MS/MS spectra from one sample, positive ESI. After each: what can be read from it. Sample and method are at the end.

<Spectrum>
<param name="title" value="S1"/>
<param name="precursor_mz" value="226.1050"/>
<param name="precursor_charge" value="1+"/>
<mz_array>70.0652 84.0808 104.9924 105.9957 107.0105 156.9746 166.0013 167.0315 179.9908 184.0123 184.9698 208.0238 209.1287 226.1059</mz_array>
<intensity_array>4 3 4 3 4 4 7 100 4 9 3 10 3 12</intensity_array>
<ann>"" "" "" "" "" "" "" "C6H8NaO4+ (loss of C3H9N)" "" "" "" "" "" "precursor"</ann>
</Spectrum>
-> [M+Na]+ of C9H17NO4, probably Acetylcarnitine, CC(=O)OC(CC(=O)O)C[N+](C)(C)C. Confidence 0.75. It comes off at 18 s.
Structure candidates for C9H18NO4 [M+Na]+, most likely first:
- Acetylcarnitine, CC(=O)OC(CC(=O)O)C[N+](C)(C)C 0.75
- none of these 0.25

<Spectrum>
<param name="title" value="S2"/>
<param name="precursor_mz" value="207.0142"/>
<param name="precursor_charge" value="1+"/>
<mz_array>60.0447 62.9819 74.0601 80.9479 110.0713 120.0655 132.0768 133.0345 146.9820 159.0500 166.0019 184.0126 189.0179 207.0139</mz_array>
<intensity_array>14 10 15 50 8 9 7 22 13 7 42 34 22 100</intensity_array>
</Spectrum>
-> Unknown. It comes off at 18 s.

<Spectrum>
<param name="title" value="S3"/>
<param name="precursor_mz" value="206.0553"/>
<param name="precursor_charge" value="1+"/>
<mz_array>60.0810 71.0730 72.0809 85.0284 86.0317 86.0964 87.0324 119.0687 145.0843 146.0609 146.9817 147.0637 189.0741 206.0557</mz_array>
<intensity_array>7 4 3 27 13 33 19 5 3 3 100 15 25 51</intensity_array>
<ann>"C3H10N+" "" "" "" "" "C5H12N+" "" "" "" "" "C2H5NaO4P+ (loss of C3H9N)" "" "" "precursor"</ann>
</Spectrum>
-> [M+Na]+ of C5H14NO4P; best candidate, uncertain: Phosphocholine, C[N+](C)(C)CCOP(=O)([O-])O. Confidence 0.64. It comes off at 19 s.
Structure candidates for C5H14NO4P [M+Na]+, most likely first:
- Phosphocholine, C[N+](C)(C)CCOP(=O)([O-])O 0.64
- none of these 0.36

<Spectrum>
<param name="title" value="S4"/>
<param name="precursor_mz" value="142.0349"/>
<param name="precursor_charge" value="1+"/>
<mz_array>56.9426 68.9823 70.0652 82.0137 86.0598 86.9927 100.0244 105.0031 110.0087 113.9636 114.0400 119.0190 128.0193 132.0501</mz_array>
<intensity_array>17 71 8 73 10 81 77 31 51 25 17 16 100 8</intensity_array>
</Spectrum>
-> Mass differences fit CO to 114.0400, CH4O to 110.0087, C2H2O to 100.0244, C2H4O2 to 82.0137. It comes off at 20 s.

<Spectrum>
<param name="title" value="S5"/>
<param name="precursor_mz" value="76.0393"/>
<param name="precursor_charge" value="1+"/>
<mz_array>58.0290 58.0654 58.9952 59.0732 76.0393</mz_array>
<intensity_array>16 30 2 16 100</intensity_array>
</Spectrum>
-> The ion is C2H6NO2+. It comes off at 20 s.

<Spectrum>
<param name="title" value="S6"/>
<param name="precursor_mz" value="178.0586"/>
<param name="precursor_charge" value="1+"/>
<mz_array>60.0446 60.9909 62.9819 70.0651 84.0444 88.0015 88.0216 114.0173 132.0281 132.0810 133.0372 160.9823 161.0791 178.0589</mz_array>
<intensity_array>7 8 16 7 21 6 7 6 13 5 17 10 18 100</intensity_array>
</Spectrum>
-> The ion is C6H9N3NaO2+. This scan alone may not settle the call. It comes off at 21 s.

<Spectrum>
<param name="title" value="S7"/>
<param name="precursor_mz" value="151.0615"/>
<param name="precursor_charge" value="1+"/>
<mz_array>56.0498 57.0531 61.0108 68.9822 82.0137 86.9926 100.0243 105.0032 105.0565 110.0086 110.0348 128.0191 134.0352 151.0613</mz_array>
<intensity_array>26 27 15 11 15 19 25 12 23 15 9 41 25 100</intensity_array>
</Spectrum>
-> The ion is C5H12NO2S+. The selected precursor is its M+1 isotope peak. It comes off at 22 s.

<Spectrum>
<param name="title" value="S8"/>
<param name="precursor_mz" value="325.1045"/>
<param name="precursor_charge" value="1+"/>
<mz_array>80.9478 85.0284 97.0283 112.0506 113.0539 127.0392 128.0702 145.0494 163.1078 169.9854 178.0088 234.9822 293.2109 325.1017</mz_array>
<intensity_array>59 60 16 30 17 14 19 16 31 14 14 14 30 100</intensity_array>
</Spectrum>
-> Small ions: 163.1078 C6H15N2O3+, 145.0494 C6H9O4+, 128.0702 C6H10NO2+, 127.0392 C6H7O3+, 112.0506 C4H6N3O+, 97.0283 C5H5O2+, 85.0284 C4H5O2+. It comes off at 23 s.

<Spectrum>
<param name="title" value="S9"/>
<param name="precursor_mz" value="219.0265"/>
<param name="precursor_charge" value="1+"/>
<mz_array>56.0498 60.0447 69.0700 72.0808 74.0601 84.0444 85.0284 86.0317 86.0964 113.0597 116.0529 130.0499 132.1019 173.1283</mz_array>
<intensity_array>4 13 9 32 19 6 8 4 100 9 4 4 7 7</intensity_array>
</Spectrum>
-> Small ions: 85.0284 C4H5O2+, 84.0444 C4H6NO+, 74.0601 C3H8NO+, 60.0447 C2H6NO+. It comes off at 23 s.

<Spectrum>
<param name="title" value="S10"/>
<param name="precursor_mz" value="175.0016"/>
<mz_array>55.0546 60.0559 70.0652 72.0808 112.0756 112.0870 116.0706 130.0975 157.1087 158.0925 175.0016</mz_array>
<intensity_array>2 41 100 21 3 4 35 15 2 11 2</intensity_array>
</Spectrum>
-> Not annotated. It comes off at 23 s.

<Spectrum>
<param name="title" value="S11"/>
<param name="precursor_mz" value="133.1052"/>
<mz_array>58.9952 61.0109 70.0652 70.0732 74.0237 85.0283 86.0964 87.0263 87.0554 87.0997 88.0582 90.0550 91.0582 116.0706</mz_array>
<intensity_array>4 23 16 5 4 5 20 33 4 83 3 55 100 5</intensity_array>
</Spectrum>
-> The ion is C6H14NO2+. The selected precursor is its M+1 isotope peak. It comes off at 23 s.

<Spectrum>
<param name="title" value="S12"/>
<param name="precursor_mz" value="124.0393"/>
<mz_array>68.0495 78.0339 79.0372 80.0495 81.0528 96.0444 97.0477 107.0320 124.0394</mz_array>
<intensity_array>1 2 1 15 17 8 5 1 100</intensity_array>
<ann>"" "C5H4N+ (loss of CH2O2)" "" "C5H6N+ (loss of CO2)" "" "C5H6NO+ (loss of CO)" "" "" "precursor"</ann>
</Spectrum>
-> The ion is C6H6NO2+. Class: Pyridines and derivatives. Confidence 1.00. It comes off at 24 s.

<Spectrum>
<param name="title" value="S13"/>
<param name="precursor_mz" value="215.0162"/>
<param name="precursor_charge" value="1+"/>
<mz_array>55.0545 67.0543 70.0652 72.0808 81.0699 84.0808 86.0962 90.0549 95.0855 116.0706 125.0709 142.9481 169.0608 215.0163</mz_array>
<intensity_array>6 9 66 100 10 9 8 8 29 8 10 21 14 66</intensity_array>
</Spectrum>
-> Unknown. It comes off at 25 s.

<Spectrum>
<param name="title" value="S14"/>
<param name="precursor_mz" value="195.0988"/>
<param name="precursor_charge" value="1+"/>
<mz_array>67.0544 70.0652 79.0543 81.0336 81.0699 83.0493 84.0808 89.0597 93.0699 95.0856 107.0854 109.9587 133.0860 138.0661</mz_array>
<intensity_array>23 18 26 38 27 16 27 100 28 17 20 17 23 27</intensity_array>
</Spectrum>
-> Small ions: 138.0661 C6H8N3O+, 133.0860 C6H13O3+, 95.0856 C7H11+, 89.0597 C4H9O2+, 84.0808 C5H10N+, 83.0493 C5H7O+, 81.0699 C6H9+, 70.0652 C4H8N+, 67.0544 C5H7+. It comes off at 26 s.

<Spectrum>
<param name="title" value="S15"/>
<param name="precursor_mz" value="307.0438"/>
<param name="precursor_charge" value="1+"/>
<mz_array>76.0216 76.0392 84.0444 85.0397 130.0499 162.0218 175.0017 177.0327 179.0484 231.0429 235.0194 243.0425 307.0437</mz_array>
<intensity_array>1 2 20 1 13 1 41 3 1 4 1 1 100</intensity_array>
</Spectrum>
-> Mass differences fit C5H8O4 to 175.0017. Small ions: 130.0499 C5H8NO3+, 84.0444 C4H6NO+, 76.0392 C2H6NO2+. Candidate ion formulas, none certain: C8H12N4O7P+, score 0.40. It comes off at 27 s.

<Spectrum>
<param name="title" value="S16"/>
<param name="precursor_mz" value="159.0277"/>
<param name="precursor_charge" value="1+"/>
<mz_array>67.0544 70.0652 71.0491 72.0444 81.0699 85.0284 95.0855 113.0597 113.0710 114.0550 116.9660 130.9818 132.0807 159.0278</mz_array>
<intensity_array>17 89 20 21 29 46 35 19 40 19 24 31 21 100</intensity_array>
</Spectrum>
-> Mass differences fit C2H2O3 to 85.0284. Small ions: 85.0284 C4H5O2+, 71.0491 C4H7O+. It comes off at 29 s.

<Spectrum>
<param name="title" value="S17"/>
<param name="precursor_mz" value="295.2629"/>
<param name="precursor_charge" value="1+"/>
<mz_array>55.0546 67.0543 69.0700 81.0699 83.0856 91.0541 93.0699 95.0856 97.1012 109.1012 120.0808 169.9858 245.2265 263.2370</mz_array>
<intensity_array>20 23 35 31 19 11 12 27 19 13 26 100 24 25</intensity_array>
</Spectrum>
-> Mass differences fit CH4O to 263.2370. Small ions: 109.1012 C8H13+, 97.1012 C7H13+, 95.0856 C7H11+, 93.0699 C7H9+, 91.0541 C7H7+, 83.0856 C6H11+, 81.0699 C6H9+, 69.0700 C5H9+, 67.0543 C5H7+, 55.0546 C4H7+. It comes off at 29 s.

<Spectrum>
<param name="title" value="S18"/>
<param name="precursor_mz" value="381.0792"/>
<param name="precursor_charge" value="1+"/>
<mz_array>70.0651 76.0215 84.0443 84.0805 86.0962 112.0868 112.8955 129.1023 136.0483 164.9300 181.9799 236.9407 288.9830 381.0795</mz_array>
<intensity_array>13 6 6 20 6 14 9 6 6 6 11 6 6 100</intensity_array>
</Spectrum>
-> Reads as inorganic or metal-containing ion. This scan alone may not settle the call. Confidence 0.78. It comes off at 29 s.

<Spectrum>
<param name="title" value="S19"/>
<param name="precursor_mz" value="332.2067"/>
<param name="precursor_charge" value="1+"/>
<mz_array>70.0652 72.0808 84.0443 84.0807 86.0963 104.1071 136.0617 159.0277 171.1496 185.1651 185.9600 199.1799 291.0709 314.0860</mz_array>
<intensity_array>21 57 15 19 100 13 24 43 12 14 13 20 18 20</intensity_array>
<ann>"C4H8N+" "C4H10N+" "C4H6NO+" "C5H10N+" "C5H12N+" "C5H14NO+" "" "" "" "" "" "" "" ""</ann>
</Spectrum>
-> Best ion formula, uncertain: C16H30NO6+. This scan alone may not settle the call. Confidence 0.68. It comes off at 30 s.

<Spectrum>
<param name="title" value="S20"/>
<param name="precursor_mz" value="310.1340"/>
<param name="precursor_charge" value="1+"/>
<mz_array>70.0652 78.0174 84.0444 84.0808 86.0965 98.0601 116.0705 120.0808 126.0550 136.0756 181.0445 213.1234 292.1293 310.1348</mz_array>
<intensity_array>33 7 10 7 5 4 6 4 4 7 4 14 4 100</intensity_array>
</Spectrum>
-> Small ions: 120.0808 C8H10N+, 98.0601 C5H8NO+, 86.0965 C5H12N+, 84.0808 C5H10N+, 84.0444 C4H6NO+, 70.0652 C4H8N+. It comes off at 30 s.

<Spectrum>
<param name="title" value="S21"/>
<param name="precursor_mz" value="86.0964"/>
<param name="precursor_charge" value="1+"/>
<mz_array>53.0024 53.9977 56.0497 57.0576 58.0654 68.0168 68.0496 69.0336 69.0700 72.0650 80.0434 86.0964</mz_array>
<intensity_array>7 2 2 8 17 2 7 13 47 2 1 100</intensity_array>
<ann>"" "" "C3H6N+ (loss of C2H6)" "" "C3H8N+ (loss of C2H4)" "" "" "" "C5H9+ (loss of NH3)" "" "" "precursor"</ann>
</Spectrum>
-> Likely formula C5H11N ([M+H]+, ion C5H12N+). Confidence 0.75. It comes off at 30 s.

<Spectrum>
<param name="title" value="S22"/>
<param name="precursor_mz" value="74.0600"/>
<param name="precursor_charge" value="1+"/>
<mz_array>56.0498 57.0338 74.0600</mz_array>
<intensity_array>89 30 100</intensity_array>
<ann>"C3H6N+ (loss of H2O)" "C3H5O+ (loss of NH3)" "precursor"</ann>
</Spectrum>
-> Likely formula C3H7NO ([M+H]+, ion C3H8NO+). Confidence 0.92. It comes off at 32 s.
Structure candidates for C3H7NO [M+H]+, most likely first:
- Aminoacetone, CC(=O)CN 0.32
- none of these 0.68

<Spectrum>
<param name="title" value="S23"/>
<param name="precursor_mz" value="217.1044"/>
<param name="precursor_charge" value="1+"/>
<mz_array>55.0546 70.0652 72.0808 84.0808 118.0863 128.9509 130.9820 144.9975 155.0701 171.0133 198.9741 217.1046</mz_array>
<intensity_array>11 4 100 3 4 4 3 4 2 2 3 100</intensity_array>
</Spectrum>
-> Best ion formula, uncertain: C8H18NaO5+. This scan alone may not settle the call. It comes off at 32 s.

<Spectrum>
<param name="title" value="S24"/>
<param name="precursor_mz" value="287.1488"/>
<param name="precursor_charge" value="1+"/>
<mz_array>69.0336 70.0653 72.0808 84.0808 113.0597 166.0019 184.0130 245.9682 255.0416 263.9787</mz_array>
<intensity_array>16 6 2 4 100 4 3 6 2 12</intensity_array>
<ann>"C4H5O+" "" "" "" "C6H9O2+" "" "" "" "" ""</ann>
</Spectrum>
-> Likely formula C14H22O6 ([M+H]+, ion C14H23O6+). Confidence 0.81. It comes off at 33 s.
Structure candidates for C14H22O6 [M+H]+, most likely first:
- C=C(C)C(=O)OCCOCCOCCOC(=O)C(=C)C 0.56
- none of these 0.44

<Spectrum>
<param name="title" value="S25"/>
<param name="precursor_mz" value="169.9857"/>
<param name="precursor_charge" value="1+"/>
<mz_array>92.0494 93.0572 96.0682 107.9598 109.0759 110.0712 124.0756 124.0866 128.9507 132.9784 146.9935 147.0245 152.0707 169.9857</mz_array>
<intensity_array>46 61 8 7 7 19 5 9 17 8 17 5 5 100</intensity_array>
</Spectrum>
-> Not annotated. It comes off at 33 s.

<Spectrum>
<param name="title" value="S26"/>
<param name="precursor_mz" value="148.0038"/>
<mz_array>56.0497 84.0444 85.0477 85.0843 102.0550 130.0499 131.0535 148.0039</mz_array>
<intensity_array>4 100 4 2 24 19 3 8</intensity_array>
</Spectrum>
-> The ion is C2H7NNaO3S+. This ion alone may not settle the call. Some main peaks are unassigned, so the spectrum may be mixed. It comes off at 33 s.

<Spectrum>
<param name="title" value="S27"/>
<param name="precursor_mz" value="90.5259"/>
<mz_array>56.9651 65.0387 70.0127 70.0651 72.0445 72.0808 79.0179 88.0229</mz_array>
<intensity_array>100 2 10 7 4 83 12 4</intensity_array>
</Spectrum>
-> Unknown. It comes off at 37 s.

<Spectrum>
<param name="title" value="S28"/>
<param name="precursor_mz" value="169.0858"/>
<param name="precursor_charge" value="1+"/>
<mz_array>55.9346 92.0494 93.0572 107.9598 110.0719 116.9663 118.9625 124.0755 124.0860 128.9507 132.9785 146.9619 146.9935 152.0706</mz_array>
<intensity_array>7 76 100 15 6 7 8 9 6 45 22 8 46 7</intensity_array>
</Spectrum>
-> Best ion formula, uncertain: C9H13O3+. This spectrum alone may not be enough to confirm it. Some main peaks are unassigned, so the spectrum may be mixed. It comes off at 37 s.

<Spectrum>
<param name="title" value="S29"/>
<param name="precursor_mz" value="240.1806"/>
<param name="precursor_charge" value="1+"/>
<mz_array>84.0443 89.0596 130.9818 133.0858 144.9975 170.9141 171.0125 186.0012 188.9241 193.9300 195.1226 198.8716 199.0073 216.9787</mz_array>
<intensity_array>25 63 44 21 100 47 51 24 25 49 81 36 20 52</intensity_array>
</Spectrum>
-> The ion is C10H26NO5+. This scan alone may not settle the call. It comes off at 38 s.

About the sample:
Species: Mus musculus
Acquired on: Q Exactive
Preparation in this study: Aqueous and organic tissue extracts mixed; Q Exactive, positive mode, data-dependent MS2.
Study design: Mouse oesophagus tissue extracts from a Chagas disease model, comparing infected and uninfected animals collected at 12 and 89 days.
Material: oesophagus tissue
Extract: aqueous and organic extracts mixed
Method: Q Exactive, positive mode, ddMS2
Data set: Mice GIMap Oesophagus Positive
